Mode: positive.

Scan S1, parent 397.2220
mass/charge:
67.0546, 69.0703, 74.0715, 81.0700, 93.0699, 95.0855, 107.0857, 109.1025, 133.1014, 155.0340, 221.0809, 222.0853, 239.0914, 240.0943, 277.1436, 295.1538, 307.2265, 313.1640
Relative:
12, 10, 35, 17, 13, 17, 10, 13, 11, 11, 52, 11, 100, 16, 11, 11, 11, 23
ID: Likely formula C21H32O7 ([M+H]+, ion C21H33O7+). Eluted at 253 s.
Peak assignments: 67.0546 C5H7+ | 69.0703 C5H9+ | 81.0700 C6H9+ | 93.0699 C7H9+ | 95.0855 C7H11+ | 107.0857 C8H11+ | 109.1025 C8H13+ | 133.1014 C10H13+ | 155.0340 C7H7O4+ | 221.0809 C12H13O4+ | 239.0914 C12H15O5+ | 277.1436 C16H21O4+ | 295.1538 C16H23O5+ | 307.2265 C19H31O3+ | 313.1640 C16H25O6+

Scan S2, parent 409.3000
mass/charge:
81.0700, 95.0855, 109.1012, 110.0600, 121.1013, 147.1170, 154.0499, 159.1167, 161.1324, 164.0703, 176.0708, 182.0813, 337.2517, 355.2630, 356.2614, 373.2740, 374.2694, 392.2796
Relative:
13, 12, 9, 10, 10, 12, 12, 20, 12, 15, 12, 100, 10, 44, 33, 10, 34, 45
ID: Low-mass fragments fit 161.1324 C12H17+, 159.1167 C12H15+, 147.1170 C11H15+, 109.1012 C8H13+, 95.0855 C7H11+, 81.0700 C6H9+. Eluted at 255 s.

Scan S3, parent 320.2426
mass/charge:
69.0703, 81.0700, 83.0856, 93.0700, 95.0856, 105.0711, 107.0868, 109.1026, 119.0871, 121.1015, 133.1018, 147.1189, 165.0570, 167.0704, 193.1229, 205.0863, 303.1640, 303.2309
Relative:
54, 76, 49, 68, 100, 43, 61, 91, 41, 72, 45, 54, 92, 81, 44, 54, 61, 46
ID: Best ion formula, uncertain: C16H34NO5+. The call may need more than this one scan. Eluted at 257 s.
Peak assignments: 69.0703 C5H9+ | 81.0700 C6H9+ | 83.0856 C6H11+ | 93.0700 C7H9+ | 95.0856 C7H11+ | 105.0711 C8H9+ | 107.0868 C8H11+ | 109.1026 C8H13+ | 133.1018 C10H13+ | 167.0704 C9H11O3+

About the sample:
Organism or sample type: Mus musculus
Instrument: Q Exactive
Sample: health: obstructive sleep apnea model; time: age 10 weeks; treatment: intermittent hypoxia and hypercapnia; genotype: Ldlr knockout; medium: high-fat diet; material: feces; method: RPLC positive mode Q Exactive
Title: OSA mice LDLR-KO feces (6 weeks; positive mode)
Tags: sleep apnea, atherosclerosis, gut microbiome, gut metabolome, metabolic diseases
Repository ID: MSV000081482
